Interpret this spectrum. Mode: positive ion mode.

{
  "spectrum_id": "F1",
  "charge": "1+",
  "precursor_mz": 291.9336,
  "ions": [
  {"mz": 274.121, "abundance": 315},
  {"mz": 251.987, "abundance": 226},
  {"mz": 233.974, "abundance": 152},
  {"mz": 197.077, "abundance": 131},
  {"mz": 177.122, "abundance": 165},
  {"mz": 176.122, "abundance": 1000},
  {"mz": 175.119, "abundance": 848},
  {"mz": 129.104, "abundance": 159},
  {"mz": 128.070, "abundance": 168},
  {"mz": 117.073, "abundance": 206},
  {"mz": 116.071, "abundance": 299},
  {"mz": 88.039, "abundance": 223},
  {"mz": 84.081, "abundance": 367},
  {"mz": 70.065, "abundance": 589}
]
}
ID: By mass alone: 84.081 C5H10N+, 70.065 C4H8N+. Often a marker: 84.081 (lysine or pipecolate immonium), 70.065 (proline immonium); isomers are possible. tR 38 s. Collision energy 32.

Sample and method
Instrument: Thermo Q Exactive HF-X Orbitrap
Run type: pooled QC
Sample metadata: chromatography: Reversed phase; Acquity UPLC HSS T3 C18 (100 x 2.1mm, 1.8um); material: Seminal plasma
Project: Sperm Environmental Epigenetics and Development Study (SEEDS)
